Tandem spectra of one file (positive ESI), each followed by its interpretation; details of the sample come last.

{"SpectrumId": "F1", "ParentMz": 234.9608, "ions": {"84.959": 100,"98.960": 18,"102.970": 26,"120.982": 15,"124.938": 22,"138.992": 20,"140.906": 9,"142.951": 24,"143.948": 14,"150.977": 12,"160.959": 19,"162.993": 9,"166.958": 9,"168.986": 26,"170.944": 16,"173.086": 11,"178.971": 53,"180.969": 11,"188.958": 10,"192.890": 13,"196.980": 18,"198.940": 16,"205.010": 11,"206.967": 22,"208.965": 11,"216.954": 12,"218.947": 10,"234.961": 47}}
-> Likely inorganic or metal-containing ion. Confidence 0.80. RT = 0.3 min

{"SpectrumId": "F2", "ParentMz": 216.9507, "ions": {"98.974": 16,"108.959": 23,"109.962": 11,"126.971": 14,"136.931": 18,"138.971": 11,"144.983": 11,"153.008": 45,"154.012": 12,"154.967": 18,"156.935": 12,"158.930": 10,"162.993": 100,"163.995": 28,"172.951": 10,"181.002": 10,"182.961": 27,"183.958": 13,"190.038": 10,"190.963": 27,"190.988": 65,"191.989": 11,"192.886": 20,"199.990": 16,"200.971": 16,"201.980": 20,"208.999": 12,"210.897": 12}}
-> Ion formula probably C5H3ClNaO6+. This ion alone may not settle the call. Much of the strong signal is not assigned to this ion. RT = 0.3 min

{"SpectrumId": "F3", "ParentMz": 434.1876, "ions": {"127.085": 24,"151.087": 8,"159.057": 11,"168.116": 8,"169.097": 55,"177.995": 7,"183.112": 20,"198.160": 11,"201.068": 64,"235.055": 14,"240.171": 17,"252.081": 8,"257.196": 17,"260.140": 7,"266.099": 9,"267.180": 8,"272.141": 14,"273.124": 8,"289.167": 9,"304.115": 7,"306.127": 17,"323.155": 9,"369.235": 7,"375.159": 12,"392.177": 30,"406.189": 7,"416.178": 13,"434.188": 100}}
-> Ion C17H32N5O4S2+, likely [M+H]+ of C17H31N5O4S2; structure open. This scan alone may not settle the call. Confidence 0.81. RT = 0.6 min.
Annotated peaks: 434.188 = C17H32N5O4S2+ (precursor); 416.178 = C17H30N5O3S2+ (H2O lost); 392.177 = C15H30N5O3S2+ (C2H2O lost); 369.235 = C17H31N5O4+•; 323.155 = C12H27N4O2S2+; 306.127 = C15H20N3O2S+; 289.167 = C12H25N4O2S+; 273.124 = C10H19N5O2S+•; 272.141 = C12H22N3O2S+; 267.180 = C13H23N4O2+; 266.099 = C9H20N3O2S2+; 257.196 = C12H25N4O2+; 252.081 = C8H18N3O2S2+; 235.055 = C8H15N2O2S2+; 183.112 = C9H15N2O2+; 169.097 = C8H13N2O2+; 159.057 = C6H11N2OS+; 151.087 = C8H11N2O+; 127.085 = C6H11N2O+

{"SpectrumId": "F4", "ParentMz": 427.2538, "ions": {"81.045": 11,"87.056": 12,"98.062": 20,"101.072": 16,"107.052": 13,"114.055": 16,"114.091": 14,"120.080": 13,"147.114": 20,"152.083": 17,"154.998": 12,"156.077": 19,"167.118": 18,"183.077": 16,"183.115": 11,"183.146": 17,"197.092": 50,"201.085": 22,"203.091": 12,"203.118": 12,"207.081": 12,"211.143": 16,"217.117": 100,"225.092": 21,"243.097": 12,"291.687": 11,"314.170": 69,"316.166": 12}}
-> Ion formula probably C20H35N4O6+. Confidence 0.56. RT = 1.6 min.
Possible structures for C20H34N4O6 [M+H]+ (probability): CCC(C)C(N)C(=O)N1CCCC1C(=O)N1CCCC1C(=O)NC(C(=O)O)C(C)O (in silico) (0.06); CC(C)CC(N)C(=O)N1CCCC1C(=O)N1CCCC1C(=O)NC(C(=O)O)C(C)O (in silico) (0.04); other (0.90)
Annotated peaks: 314.170 = C14H24N3O5+; 243.097 = C10H15N2O5+; 217.117 = C9H17N2O4+; 211.143 = C11H19N2O2+; 207.081 = C15H11O+; 203.118 = C12H15N2O+; 197.092 = C9H13N2O3+; 183.115 = C14H15+; 167.118 = C9H15N2O+; 152.083 = C9H12O2+•; 120.080 = C8H10N+; 114.091 = C6H12NO+; 114.055 = C5H8NO2+; 81.045 = C4H5N2+

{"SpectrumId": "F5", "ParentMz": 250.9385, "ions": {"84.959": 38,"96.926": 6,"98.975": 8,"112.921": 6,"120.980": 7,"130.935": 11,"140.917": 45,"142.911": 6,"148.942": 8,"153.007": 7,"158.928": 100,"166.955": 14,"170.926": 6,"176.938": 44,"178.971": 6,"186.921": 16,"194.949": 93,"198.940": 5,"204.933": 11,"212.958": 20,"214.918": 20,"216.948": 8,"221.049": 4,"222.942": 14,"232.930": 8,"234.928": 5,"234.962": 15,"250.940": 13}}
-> Likely inorganic or metal-containing ion. Confidence 0.80. RT = 0.3 min

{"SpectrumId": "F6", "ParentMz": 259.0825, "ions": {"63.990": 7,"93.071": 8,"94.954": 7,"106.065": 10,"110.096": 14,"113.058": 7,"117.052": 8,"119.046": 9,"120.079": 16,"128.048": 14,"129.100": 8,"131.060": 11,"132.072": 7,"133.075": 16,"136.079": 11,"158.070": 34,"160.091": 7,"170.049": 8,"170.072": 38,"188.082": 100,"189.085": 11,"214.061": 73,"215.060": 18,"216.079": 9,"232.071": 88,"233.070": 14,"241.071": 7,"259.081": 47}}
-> Ion formula probably C12H11N4O3+. This scan alone may not settle the call. Confidence 0.78. RT = 1.9 min.
Annotated peaks: 259.081 = C12H11N4O3+ (precursor); 241.071 = C12H9N4O2+ (H2O lost); 232.071 = C11H10N3O3+ (HCN lost); 214.061 = C11H8N3O2+ (CH3NO lost); 188.082 = C10H10N3O+ (C2HNO2 lost); 158.070 = C9H8N3+; 133.075 = C8H9N2+; 131.060 = C8H7N2+; 106.065 = C7H8N+

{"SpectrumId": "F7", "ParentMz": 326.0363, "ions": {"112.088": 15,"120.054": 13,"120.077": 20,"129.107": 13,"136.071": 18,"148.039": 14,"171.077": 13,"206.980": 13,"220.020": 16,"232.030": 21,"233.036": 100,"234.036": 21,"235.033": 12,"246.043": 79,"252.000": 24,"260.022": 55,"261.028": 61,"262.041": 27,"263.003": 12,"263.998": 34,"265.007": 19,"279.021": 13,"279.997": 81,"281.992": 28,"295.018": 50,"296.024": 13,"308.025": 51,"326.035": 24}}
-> Likely Urothion, CSc1c(C(O)CO)sc2nc3nc(N)[nH]c(=O)c3nc12 (C11H11N5O3S2, [M+H]+). RT = 1.6 min

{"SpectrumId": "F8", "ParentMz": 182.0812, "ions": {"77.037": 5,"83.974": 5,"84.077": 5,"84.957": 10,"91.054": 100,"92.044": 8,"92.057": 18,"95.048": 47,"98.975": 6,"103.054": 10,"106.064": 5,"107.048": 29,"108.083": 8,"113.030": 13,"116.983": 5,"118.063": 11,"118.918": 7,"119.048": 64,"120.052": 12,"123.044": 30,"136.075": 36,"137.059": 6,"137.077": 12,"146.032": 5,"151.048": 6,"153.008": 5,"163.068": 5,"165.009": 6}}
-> Likely Tyrosine, NC(Cc1ccc(O)cc1)C(=O)O (C9H11NO3, [M+H]+). Class: Carboxylic acids and derivatives. This scan alone may not settle the call. Confidence 0.85. RT = 0.4 min.
Possible structures for C9H11NO3 [M+H]+ (probability): Tyrosine, NC(Cc1ccc(O)cc1)C(=O)O (0.85); other (0.15)
Annotated peaks: 137.059 = C8H9O2+ (CH3NO lost); 136.075 = C8H10NO+ tyrosine immonium; 123.044 = C7H7O2+ (C2H5NO lost); 119.048 = C8H7O+ (CH5NO2 lost); 107.048 = C7H7O+ hydroxybenzyl; 103.054 = C8H7+ (CH5NO3 lost); 95.048 = C6H7O+ (*c1ccc(O)cc1); 91.054 = C7H7+ benzyl/tropylium; 77.037 = C6H5+ phenyl

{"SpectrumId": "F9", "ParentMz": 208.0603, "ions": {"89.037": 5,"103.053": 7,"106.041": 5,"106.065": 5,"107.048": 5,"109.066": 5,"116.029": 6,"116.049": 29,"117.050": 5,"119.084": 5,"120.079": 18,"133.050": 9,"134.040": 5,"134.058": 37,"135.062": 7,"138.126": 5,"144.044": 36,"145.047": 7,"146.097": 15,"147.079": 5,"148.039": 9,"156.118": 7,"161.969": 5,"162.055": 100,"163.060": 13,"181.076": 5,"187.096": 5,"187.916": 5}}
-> The ion is C10H10NO4+. This scan alone may not settle the call. Confidence 0.96. RT = 1.8 min.
Annotated peaks: 162.055 = C9H8NO2+ (CH2O2 lost); 148.039 = C8H6NO2+ (C2H4O2 lost); 144.044 = C9H6NO+ (CH2O2 + H2O lost); 116.049 = C8H6N+ (C2H4O4 lost); 107.048 = C7H7O+; 106.065 = C7H8N+; 103.053 = C8H7+

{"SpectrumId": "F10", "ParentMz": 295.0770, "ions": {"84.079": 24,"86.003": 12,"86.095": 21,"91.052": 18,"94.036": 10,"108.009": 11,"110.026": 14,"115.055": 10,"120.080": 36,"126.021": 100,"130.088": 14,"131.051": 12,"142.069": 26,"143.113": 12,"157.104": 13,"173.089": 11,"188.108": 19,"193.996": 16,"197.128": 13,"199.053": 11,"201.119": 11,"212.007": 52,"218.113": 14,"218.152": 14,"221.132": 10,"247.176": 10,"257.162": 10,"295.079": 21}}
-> Ion C10H19N2O4S2+, likely [M+H]+ of C10H18N2O4S2; structure open. This scan alone may not settle the call. Confidence 0.74. RT = 1.9 min.
Possible structures for C10H18N2O4S2 [M+H]+ (probability): CCC(C)C1=NC(C(=O)NCCS(=O)(=O)O)CS1 (0.34); other (0.66)
Annotated peaks: 295.079 = C10H19N2O4S2+ (precursor); 212.007 = C8H8N2OS2+•; 199.053 = C8H11N2O2S+ (C2H8O2S lost); 197.128 = C10H17N2O2+ (H2O2S2 lost); 193.996 = C8H6N2S2+•; 157.104 = C9H17S+; 126.021 = C2H8NO3S+; 120.080 = C8H10N+; 110.026 = C2H8NO2S+

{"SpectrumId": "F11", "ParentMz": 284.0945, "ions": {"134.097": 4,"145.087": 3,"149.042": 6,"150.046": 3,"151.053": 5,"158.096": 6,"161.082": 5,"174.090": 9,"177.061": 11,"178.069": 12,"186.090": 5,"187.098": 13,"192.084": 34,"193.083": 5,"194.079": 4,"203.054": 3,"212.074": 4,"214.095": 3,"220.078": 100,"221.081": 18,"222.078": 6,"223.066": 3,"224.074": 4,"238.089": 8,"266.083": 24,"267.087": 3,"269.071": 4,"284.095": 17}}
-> Ion C13H18NO4S+, likely [M+H]+ of C13H17NO4S; structure open. Confidence 0.89. RT = 1.8 min.
Annotated peaks: 284.095 = C13H18NO4S+ (precursor); 266.083 = C13H16NO3S+ (H2O lost); 238.089 = C12H16NO2S+ (CH2O2 lost); 220.078 = C12H14NOS+ (CH2O2 + H2O lost); 192.084 = C11H14NS+ (C2H4O4 lost); 187.098 = C12H13NO+•; 186.090 = C12H12NO+ (CH6O3S lost); 178.069 = C10H12NS+; 177.061 = C10H11NS+•; 174.090 = C11H12NO+; 158.096 = C11H12N+; 151.053 = C12H7+; 149.042 = C9H9S+

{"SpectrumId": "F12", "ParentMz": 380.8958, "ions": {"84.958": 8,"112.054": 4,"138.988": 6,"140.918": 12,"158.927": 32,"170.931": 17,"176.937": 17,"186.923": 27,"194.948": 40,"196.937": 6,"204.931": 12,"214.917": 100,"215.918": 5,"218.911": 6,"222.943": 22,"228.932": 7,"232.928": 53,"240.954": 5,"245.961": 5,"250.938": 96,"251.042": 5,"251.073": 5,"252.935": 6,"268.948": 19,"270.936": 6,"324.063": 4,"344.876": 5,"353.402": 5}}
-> Likely inorganic or metal-containing ion. Confidence 0.65. RT = 0.4 min

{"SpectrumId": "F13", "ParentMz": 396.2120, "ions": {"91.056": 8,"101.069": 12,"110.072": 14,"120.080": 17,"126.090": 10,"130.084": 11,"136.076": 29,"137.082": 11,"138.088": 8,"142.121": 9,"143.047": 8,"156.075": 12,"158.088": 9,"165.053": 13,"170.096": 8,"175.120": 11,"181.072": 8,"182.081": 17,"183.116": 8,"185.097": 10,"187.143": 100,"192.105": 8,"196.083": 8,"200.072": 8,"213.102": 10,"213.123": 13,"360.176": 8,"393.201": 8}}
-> Ion C19H30N3O6+, likely [M+H]+ of C19H29N3O6; structure open. Confidence 0.78. RT = 1.8 min.
Possible structures for C19H29N3O6 [M+H]+ (probability): Thr-Leu-Tyr, CC(C)CC(NC(=O)C(N)C(C)O)C(=O)NC(Cc1ccc(O)cc1)C(=O)O (0.16); Thr-Ile-Tyr, CCC(C)C(NC(=O)C(N)C(C)O)C(=O)NC(Cc1ccc(O)cc1)C(=O)O (0.09); Leu-Thr-Tyr, CC(C)CC(N)C(=O)NC(C(=O)NC(Cc1ccc(O)cc1)C(=O)O)C(C)O (0.04); Ile-Thr-Tyr, CCC(C)C(N)C(=O)NC(C(=O)NC(Cc1ccc(O)cc1)C(=O)O)C(C)O (0.03); other (0.68)
Annotated peaks: 187.143 = C9H19N2O2+; 183.116 = C14H15+; 182.081 = C9H12NO3+; 170.096 = C12H12N+; 165.053 = C7H7N3O2+•; 126.090 = C7H12NO+; 120.080 = C8H10N+

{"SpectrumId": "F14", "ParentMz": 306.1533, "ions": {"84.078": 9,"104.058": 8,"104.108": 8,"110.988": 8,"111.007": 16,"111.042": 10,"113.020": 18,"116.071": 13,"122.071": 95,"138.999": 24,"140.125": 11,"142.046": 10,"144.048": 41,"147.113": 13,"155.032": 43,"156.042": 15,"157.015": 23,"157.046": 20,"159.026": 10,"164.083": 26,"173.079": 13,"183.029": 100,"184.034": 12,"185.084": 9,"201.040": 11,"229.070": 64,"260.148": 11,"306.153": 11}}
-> Ion formula probably C13H24NO7+. This scan alone may not settle the call. RT = 0.6 min

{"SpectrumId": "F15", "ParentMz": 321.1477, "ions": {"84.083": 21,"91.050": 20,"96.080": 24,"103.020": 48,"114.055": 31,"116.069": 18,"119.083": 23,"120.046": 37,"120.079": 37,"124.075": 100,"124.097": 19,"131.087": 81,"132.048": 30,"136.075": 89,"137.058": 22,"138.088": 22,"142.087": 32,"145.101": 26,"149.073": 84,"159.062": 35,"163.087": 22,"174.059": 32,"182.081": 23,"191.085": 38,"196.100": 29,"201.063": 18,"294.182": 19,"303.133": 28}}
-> Small ions: 145.101 C11H13+, 136.075 C8H10NO+, 124.075 C7H10NO+, 114.055 C5H8NO2+, 96.080 C6H10N+. Commonly read as 136.075 (tyrosine immonium), though other structures fit. Ranked ion formulas (unconfirmed): C13H25N2O5S+, score 0.23. RT = 1.9 min

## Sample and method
Source: Mus musculus
Mass spectrometer: impact
Material: feces
Genotype: ApoE knockout
Project: ApoE-Knockout Mice Hypoxia Antibiotics
